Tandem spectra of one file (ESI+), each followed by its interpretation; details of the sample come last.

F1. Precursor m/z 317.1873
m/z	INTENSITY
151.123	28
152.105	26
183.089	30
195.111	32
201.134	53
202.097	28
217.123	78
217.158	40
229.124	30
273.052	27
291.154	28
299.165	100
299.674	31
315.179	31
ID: Ion formula probably C13H25N4O5+. A better scan would help confirm this. It comes off at 76 s.

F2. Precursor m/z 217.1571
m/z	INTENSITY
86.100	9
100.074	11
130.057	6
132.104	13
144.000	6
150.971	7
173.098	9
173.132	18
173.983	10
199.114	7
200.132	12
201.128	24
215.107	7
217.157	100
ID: Ion formula probably C10H21N2O3+. A better scan would help confirm this. It comes off at 76 s.

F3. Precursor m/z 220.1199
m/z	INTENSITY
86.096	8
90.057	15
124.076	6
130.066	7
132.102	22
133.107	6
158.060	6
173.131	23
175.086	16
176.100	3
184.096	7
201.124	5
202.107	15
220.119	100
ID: Ion formula probably C9H18NO5+. It comes off at 77 s.

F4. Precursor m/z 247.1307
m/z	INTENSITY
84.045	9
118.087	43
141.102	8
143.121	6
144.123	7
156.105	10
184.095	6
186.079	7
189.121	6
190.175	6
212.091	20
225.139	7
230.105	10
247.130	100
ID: Composition C10H19N2O5+; not identified further. A better scan would help confirm this. It comes off at 77 s.

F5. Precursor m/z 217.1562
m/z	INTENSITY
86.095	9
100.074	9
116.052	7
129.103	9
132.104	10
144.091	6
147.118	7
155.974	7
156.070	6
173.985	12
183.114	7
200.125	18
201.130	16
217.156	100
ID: Ion formula probably C10H21N2O3+. A better scan would help confirm this. It comes off at 77 s.

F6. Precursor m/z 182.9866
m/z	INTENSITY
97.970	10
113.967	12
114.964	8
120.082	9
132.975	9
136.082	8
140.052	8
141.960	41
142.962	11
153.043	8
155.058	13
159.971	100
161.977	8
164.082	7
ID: Likely inorganic or metal-containing ion. A better scan would help confirm this. Estimated probability 0.78. It comes off at 77 s.

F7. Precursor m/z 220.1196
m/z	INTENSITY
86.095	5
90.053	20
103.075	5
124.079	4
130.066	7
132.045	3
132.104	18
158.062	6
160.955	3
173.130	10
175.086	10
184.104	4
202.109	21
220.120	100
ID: Ion formula probably C9H18NO5+. It comes off at 78 s.

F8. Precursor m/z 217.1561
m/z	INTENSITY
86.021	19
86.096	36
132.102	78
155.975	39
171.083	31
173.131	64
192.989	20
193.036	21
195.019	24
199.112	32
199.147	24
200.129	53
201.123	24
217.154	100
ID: Ion formula probably C10H21N2O3+. It comes off at 78 s.

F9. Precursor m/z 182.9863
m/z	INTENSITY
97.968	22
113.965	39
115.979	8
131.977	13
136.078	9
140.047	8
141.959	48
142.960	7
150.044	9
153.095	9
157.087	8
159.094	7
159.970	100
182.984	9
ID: Likely inorganic or metal-containing ion. Estimated probability 0.80. It comes off at 78 s.

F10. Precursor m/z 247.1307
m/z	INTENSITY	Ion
84.043	18
118.086	56	C5H12NO2+
132.102	16	C6H14NO2+
141.103	12	C7H13N2O+
143.119	13	C7H15N2O+
153.010	9
166.089	28
184.101	18
187.118	9
212.093	15	C10H14NO4+ loss of H2O + NH3
226.105	9
229.121	43	C10H17N2O4+ loss of H2O
230.105	23	C10H16NO5+ loss of NH3
247.131	100	precursor
ID: Ion C10H19N2O5+, likely [M+H]+ of C10H18N2O5; structure open. Estimated probability 0.74. It comes off at 79 s.
Ranked candidates for C10H18N2O5 [M+H]+: gamma-glutamylvaline, CC(C)C(NC(=O)CCC(N)C(=O)O)C(=O)O, p=39%; 2-amino-5-[[(1S)-1-carboxybutyl]amino]-5-oxopentanoic acid, CCCC(NC(=O)CCC(N)C(=O)O)C(=O)O, p=15%; 4-amino-5-(3-carboxybutylamino)-5-oxopentanoic acid, CC(CCNC(=O)C(N)CCC(=O)O)C(=O)O, p=3%; other, p=43%

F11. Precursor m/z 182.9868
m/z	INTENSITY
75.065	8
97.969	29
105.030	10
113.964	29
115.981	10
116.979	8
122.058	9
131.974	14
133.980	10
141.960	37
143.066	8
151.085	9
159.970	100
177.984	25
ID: Likely inorganic or metal-containing ion. Estimated probability 0.80. It comes off at 80 s.

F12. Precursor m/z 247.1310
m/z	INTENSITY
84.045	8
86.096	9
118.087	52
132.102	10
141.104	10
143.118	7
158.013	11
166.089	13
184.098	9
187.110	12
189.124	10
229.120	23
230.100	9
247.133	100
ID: Tentative formulas, best first: C10H19N2O5+ (74% of fragment height). The first would be C10H18N2O5 as [M+H]+. Assuming C10H19N2O5+: assigned ions: 229.120 C10H17N2O4+, 189.124 C8H17N2O3+, 187.110 C8H15N2O3+, 184.098 C9H14NO3+, 166.089 C9H12NO2+, 143.118 C7H15N2O+, 141.104 C7H13N2O+, 132.102 C6H14NO2+, 118.087 C5H12NO2+, 86.096 C5H12N+, 84.045 C4H6NO+. Mass differences fit H2O to 229.120, C2H4O2 to 187.110, C5H7NO3 to 118.087. It comes off at 80 s.

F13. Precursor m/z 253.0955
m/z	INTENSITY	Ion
102.970	4
117.054	12	C5H9O3+
118.058	3
119.036	4
123.054	3
136.063	40	C4H10NO4+
137.046	100	C5H5N4O+
138.049	9
159.073	6
175.131	5
197.130	4
207.022	4
217.090	6
237.239	4
ID: Ion C10H13N4O4+, likely [M+H]+ of C10H12N4O4; structure open. A better scan would help confirm this. Estimated probability 0.92. It comes off at 81 s.
Ranked candidates for C10H12N4O4 [M+H]+: Deoxyinosine, O=c1[nH]cnc2c1ncn2C1CC(O)C(CO)O1, p=14%; other, p=86%

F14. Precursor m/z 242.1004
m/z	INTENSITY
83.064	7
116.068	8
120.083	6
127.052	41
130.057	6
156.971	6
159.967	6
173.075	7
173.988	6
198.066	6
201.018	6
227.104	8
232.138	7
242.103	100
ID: Ion formula probably C9H17NNaO5+. Another ion of the same compound would help confirm this. It comes off at 82 s.

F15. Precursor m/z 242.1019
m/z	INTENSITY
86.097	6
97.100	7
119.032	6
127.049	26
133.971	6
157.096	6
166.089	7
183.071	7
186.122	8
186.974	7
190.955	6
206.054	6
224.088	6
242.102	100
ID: Ion formula probably C11H16NO5+. A better scan would help confirm this. It comes off at 82 s.

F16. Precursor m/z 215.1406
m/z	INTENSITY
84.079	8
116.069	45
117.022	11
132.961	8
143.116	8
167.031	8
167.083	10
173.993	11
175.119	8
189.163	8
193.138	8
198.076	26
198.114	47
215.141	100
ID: Composition C10H19N2O3+; not identified further. A better scan would help confirm this. It comes off at 83 s.

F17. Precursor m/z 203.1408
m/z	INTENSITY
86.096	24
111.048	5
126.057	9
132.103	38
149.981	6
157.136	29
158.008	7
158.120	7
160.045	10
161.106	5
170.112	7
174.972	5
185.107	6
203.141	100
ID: Ion C9H19N2O3+, likely [M+H]+ of C9H18N2O3; structure open. It comes off at 84 s.

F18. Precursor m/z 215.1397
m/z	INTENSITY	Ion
86.100	17
100.077	28	C5H10NO+
116.071	82	C5H10NO2+ loss of C5H9NO
150.971	19
156.068	20	C7H10NO3+ loss of C3H9N
158.082	16	C7H12NO3+ loss of C3H7N
173.992	14
174.981	16
194.875	13
198.078	13
198.112	49	C10H16NO3+ loss of NH3
200.129	20
202.139	21
215.139	100	precursor
ID: Ion formula probably C10H19N2O3+. Estimated probability 0.57. It comes off at 84 s.

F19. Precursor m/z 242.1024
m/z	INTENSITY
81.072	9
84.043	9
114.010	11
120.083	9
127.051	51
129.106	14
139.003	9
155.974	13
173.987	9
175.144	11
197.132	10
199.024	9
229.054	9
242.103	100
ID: Ion formula probably C11H16NO5+. A better scan would help confirm this. It comes off at 85 s.

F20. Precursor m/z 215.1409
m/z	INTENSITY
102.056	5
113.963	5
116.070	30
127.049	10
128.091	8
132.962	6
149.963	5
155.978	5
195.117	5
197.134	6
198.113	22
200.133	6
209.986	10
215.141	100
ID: Ion formula probably C10H19N2O3+. It comes off at 85 s.

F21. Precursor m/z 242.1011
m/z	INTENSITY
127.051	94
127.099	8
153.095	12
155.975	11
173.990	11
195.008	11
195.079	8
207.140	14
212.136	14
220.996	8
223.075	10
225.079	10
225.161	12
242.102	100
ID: Ion formula probably C11H16NO5+. A better scan would help confirm this. Much of the strong signal is not assigned to this ion. It comes off at 86 s.

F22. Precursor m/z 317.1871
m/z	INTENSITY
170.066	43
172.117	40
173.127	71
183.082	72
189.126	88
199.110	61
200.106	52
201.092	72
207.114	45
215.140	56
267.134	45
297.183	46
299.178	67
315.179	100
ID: Mass differences fit H2O to 299.178. It comes off at 86 s.

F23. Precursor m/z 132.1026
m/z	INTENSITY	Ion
84.960	9
86.097	97	C5H12N+ loss of CH2O2
87.097	6
103.997	6
111.037	9
132.103	100	precursor
ID: [M+H]+ of C6H13NO2; a weak lead is Leucine, CC(C)CC(N)C(=O)O or something close to it. A better scan would help confirm this. Estimated probability 0.57. It comes off at 86 s.
Ranked candidates for C6H13NO2 [M+H]+: Leucine, CC(C)CC(N)C(=O)O, p=57%; Isoleucine, CCC(C)C(N)C(=O)O, p=5%; other, p=38%

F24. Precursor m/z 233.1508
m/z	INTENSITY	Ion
84.079	9	C5H10N+
85.027	5	C4H5O2+
114.969	5
116.072	6	C5H10NO2+
132.103	9	C6H14NO2+
143.074	8
180.984	5
187.147	45	C9H19N2O2+ loss of CH2O2
190.100	6
214.118	6
216.147	5
218.062	8
220.985	6
233.151	100	precursor
ID: Ion C10H21N2O4+, likely [M+H]+ of C10H20N2O4; structure open. Estimated probability 0.78. It comes off at 87 s.

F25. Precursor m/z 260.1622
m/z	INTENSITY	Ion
83.058	11
84.043	21
132.105	42
143.121	13
159.809	8
183.116	9
196.148	14
197.130	56	C10H17N2O2+ loss of CH5NO2
203.102	9	C8H15N2O4+ loss of C3H7N
209.135	10
242.153	100	C11H20N3O3+ loss of H2O
243.137	98	C11H19N2O4+ loss of NH3
244.148	9
260.160	24	precursor
ID: Composition C11H22N3O4+; not identified further. A better scan would help confirm this. Estimated probability 0.92. It comes off at 87 s.
Ranked candidates: Pyroglutamylleucine, CC(C)CC(NC(=O)C1CCC(=O)N1)C(=O)O as [M+NH4]+, p=10%; CC(C)CC(NC(=O)CCC(N)C(N)=O)C(=O)O as [M+H]+ (in silico), p=4%; Gln-Leu, CC(C)CC(NC(=O)C(N)CCC(N)=O)C(=O)O as [M+H]+, p=3%; other, p=83%

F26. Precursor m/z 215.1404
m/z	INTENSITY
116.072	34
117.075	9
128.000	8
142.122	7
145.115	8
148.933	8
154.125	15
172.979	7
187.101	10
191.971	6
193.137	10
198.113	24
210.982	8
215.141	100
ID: Ion formula probably C10H19N2O3+. It comes off at 87 s.

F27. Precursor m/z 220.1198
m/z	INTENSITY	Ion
85.064	2	C5H9O+
90.054	14	C3H8NO2+
113.060	2	C6H9O2+
116.034	2	C4H6NO3+
130.065	2	C9H8N+ loss of H10O5
132.044	2	C8H6NO+ loss of CH12O4
132.104	5	C6H14NO2+ loss of C3H4O3
157.074	1
158.064	2
173.130	2
175.088	8
184.098	7	C9H14NO3+ loss of 2 H2O
202.108	17	C9H16NO4+ loss of H2O
220.120	100	precursor
ID: Tentatively pantothenic acid, CC(C)(CO)C(O)C(=O)NCCC(=O)O (C9H17NO5, [M+H]+). Estimated probability 0.56. It comes off at 88 s.
Ranked candidates for C9H17NO5 [M+H]+: pantothenic acid, CC(C)(CO)C(O)C(=O)NCCC(=O)O, p=56%; 2-[(2,4-dihydroxy-3,3-dimethylbutanoyl)amino]propanoic acid, CC(NC(=O)C(O)C(C)(C)CO)C(=O)O, p=5%; other, p=39%

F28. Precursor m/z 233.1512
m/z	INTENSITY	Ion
86.095	5	C5H12N+
88.039	5	C3H6NO2+
90.054	4	C3H8NO2+
96.044	5	C5H6NO+
104.071	5	C4H10NO2+
112.047	4
116.075	4
132.103	21	C6H14NO2+
169.134	6	C9H17N2O+ loss of CH2O2 + H2O
176.030	5
187.146	13	C9H19N2O2+ loss of CH2O2
215.132	9
222.841	6
233.151	100	precursor
ID: Ion C10H21N2O4+, likely [M+H]+ of C10H20N2O4; structure open. Likely class: Carboxylic acids and derivatives. Estimated probability 0.73. It comes off at 88 s.
Ranked candidates for C10H20N2O4 [M+H]+: Threonylleucine, CC(C)CC(NC(=O)C(N)C(C)O)C(=O)O, p=14%; 2-[(3-amino-2-hydroxybutanoyl)amino]-4-methylpentanoic acid, CC(C)CC(NC(=O)C(O)C(C)N)C(=O)O, p=5%; Thr-Ile, CCC(C)C(NC(=O)C(N)C(C)O)C(=O)O, p=3%; other, p=78%

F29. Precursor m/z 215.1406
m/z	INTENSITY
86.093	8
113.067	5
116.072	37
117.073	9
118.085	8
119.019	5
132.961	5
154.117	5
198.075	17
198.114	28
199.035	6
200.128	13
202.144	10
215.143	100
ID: Mass differences fit NH3 to 198.114. Small ions: 116.072 C5H10NO2+. It comes off at 88 s.

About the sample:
Organism or sample type: Mus musculus
Instrument: maXis
Preparation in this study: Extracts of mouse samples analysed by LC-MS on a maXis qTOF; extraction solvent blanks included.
Sample: model: MUP-uPA
Title: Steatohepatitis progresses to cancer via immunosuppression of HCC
Tags: HCC, NAFLD, NASH
